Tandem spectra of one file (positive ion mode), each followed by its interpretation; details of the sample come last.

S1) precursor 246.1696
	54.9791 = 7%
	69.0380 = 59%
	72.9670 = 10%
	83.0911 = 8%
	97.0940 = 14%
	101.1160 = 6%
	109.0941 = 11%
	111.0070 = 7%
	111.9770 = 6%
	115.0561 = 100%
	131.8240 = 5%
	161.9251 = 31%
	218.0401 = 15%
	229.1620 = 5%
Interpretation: Best ion formula, uncertain: C12H24NO4+. A better scan would help confirm this. Some main peaks are unassigned, so the spectrum may be mixed. RT 1650 s.

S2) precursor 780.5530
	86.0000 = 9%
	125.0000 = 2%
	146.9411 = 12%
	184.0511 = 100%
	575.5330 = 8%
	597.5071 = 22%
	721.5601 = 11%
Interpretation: Probably PC 36:5, C44H78NO8P, as [M+H]+. RT 1639 s.

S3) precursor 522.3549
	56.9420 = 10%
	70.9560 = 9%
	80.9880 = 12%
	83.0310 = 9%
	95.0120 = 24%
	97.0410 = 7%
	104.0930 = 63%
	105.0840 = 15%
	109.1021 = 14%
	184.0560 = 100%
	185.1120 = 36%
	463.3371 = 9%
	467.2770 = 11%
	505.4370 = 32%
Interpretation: Best ion formula, uncertain: C26H53NO7P+. A better scan would help confirm this. RT 1639 s.

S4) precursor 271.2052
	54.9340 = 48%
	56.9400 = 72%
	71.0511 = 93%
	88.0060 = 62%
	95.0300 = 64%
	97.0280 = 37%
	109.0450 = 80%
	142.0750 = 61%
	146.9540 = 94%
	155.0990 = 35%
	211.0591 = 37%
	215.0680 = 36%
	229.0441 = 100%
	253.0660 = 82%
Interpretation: Not annotated. RT 1651 s.

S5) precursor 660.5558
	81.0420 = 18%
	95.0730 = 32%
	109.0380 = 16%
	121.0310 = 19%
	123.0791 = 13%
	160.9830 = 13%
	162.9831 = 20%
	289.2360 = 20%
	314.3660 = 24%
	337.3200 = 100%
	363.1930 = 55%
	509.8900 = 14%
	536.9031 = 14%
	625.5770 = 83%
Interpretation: Best ion formula, uncertain: C41H74NO5+. A better scan would help confirm this. Some main peaks are unassigned, so the spectrum may be mixed. RT 1643 s.

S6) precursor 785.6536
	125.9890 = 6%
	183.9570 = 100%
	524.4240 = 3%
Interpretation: Best ion formula, uncertain: C45H90N2O6P+. RT 1638 s.

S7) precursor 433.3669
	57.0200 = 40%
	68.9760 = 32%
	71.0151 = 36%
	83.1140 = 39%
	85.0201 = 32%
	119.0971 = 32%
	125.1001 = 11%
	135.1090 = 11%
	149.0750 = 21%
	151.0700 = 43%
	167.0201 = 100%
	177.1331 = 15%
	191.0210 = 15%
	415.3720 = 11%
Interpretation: Best ion formula, uncertain: C28H49O3+. A better scan would help confirm this. Some main peaks are unassigned, so the spectrum may be mixed. RT 1645 s.

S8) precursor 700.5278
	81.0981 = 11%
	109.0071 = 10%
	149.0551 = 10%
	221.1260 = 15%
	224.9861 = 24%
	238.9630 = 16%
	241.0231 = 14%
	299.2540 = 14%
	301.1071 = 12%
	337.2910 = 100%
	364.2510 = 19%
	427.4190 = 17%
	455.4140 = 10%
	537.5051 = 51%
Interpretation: Best ion formula, uncertain: C39H75NO7P+. A better scan would help confirm this. RT 1646 s.

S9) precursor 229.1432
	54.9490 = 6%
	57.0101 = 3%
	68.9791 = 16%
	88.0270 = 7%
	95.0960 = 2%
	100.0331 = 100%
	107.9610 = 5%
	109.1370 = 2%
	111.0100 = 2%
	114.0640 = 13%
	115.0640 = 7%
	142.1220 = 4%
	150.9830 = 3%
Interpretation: Best ion formula, uncertain: C12H21O4+. This ion alone may not settle the call. Some main peaks are unassigned, so the spectrum may be mixed. RT 1649 s.

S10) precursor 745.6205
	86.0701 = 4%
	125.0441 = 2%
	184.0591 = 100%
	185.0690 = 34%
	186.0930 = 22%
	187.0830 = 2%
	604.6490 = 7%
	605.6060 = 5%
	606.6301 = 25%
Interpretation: Best ion formula, uncertain: C42H86N2O6P+. A better scan would help confirm this. RT 1645 s.

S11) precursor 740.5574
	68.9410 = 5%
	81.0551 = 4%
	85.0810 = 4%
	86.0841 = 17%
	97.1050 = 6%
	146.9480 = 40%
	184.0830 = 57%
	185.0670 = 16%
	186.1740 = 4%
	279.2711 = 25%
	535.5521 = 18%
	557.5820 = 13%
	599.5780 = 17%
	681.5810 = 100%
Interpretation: Best ion formula, uncertain: C40H80NNaO7P+. A better scan would help confirm this. RT 1640 s.

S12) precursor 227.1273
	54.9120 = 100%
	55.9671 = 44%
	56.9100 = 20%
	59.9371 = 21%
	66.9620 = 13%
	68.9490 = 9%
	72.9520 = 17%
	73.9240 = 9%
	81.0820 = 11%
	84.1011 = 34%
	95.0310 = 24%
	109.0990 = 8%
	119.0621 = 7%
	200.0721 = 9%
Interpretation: Best ion formula, uncertain: C12H19O4+. A better scan would help confirm this. Some main peaks are unassigned, so the spectrum may be mixed. RT 1643 s.

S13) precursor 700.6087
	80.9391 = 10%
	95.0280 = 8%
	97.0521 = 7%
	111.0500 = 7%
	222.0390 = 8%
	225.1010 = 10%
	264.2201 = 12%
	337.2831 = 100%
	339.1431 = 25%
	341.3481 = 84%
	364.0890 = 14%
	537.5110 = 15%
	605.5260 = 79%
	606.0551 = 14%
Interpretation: Ion formula C41H82NO7+; adduct and structure open. A better scan would help confirm this. Some main peaks are unassigned, so the spectrum may be mixed. RT 1653 s.

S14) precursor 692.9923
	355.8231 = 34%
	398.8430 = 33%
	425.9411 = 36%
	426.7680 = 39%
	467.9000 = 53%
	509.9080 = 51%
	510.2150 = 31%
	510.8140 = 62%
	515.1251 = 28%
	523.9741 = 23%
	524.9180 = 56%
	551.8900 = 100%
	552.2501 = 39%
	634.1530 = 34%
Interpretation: Likely inorganic or metal-containing ion. RT 1656 s.

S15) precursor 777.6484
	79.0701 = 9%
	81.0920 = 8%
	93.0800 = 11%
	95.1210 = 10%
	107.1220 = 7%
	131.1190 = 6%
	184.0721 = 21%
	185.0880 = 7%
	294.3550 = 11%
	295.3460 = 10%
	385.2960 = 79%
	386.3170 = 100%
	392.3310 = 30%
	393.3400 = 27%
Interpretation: Probably PC O-35:1, C43H86NO7P, as [M+NH4]+. RT 1651 s.
Assigned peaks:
- 184.0721 = C5H15NO4P+
- 392.3310 = C28H42N+

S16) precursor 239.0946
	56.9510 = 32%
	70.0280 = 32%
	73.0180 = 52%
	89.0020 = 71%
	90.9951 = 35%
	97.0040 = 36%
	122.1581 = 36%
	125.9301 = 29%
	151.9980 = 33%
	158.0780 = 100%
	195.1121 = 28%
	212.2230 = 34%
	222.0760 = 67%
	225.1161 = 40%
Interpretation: Unknown. RT 1637 s.

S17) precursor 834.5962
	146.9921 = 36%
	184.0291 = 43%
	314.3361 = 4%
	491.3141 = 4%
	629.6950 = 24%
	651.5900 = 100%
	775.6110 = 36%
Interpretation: Best ion formula, uncertain: C46H86NNaO8P+. A better scan would help confirm this. RT 1641 s.

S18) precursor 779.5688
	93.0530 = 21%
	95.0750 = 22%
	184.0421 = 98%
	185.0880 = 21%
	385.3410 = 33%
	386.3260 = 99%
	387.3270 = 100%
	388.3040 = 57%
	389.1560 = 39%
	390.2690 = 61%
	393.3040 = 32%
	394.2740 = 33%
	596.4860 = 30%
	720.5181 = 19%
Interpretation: Best ion formula, uncertain: C44H80N2O7P+. A better scan would help confirm this. RT 1648 s.

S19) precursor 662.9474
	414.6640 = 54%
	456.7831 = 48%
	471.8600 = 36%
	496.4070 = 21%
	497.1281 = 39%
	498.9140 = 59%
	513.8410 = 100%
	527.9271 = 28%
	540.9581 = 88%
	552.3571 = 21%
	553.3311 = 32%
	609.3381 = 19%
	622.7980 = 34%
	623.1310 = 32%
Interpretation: Likely inorganic or metal-containing ion. RT 1648 s.

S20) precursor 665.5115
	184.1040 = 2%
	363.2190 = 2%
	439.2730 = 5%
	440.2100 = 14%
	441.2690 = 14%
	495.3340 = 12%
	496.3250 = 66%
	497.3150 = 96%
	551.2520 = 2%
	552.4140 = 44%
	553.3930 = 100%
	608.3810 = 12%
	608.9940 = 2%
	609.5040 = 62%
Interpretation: Ion formula C41H70NaO5+; adduct and structure open. This ion alone may not settle the call. Some main peaks are unassigned, so the spectrum may be mixed. RT 1649 s.

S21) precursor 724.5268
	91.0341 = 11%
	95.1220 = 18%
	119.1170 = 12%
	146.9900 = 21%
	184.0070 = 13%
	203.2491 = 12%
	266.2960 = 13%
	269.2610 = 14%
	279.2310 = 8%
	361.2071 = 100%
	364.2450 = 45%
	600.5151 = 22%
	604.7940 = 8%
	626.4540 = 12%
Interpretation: Best ion formula, uncertain: C41H75NO7P+. RT 1642 s.

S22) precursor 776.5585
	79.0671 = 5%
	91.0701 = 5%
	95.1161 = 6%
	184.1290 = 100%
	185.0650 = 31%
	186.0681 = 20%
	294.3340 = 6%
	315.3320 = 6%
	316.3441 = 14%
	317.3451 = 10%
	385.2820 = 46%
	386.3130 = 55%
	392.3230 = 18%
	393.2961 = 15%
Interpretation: Best ion formula, uncertain: C45H79NO7P+. A better scan would help confirm this. RT 1646 s.

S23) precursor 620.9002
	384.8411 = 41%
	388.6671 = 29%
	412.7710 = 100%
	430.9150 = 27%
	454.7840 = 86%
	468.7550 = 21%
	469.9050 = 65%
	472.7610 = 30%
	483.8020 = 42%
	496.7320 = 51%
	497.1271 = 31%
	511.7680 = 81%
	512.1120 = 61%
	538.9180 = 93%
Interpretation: Likely inorganic or metal-containing ion. RT 1648 s.

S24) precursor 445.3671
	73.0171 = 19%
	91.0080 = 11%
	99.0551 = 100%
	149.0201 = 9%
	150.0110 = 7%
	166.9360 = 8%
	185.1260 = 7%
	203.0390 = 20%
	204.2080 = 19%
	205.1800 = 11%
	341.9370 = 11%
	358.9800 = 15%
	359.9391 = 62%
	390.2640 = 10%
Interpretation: Unassigned. RT 1653 s.

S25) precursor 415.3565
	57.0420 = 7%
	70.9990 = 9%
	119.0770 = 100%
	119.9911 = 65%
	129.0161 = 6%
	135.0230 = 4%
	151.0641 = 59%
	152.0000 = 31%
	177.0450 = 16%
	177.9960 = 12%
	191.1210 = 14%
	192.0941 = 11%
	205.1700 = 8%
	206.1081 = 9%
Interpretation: Best ion formula, uncertain: C28H47O2+. A better scan would help confirm this. Some main peaks are unassigned, so the spectrum may be mixed. RT 1645 s.

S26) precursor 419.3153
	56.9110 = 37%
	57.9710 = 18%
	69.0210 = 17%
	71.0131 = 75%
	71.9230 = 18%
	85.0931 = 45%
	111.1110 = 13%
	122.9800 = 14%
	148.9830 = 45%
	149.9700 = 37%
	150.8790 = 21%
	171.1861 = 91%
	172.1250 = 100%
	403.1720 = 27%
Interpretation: Best ion formula, uncertain: C26H43O4+. Some main peaks are unassigned, so the spectrum may be mixed. RT 1650 s.

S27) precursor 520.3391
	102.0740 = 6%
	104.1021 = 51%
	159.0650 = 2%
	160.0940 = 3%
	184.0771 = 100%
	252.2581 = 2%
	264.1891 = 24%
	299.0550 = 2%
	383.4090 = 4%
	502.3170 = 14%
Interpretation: Best ion formula, uncertain: C26H51NO7P+. A better scan would help confirm this. RT 1640 s.

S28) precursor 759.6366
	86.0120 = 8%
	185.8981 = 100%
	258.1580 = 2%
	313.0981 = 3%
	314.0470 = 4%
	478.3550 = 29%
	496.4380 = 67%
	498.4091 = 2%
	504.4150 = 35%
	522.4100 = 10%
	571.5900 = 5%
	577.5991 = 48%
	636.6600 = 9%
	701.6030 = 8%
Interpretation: Best ion formula, uncertain: C43H88N2O6P+. RT 1651 s.

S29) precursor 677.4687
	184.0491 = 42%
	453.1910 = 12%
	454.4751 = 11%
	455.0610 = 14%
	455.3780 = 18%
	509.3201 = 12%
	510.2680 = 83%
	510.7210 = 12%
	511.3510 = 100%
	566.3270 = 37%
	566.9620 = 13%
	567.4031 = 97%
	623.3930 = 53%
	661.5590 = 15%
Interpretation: Best ion formula, uncertain: C43H66O4P+. A better scan would help confirm this. Some main peaks are unassigned, so the spectrum may be mixed. RT 1642 s.

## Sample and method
Organism: Homo sapiens
Mass spectrometer: Orbitrap Eclipse
Study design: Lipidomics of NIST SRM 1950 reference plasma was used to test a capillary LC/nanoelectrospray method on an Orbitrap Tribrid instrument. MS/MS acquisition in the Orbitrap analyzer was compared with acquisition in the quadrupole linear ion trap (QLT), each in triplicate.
Method: MS/MS in quadrupole linear ion trap
Material: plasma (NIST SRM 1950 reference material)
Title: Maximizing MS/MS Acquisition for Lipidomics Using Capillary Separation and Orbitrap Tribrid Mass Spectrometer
Keywords: lipidomics, nanoLC, tribrid instrument
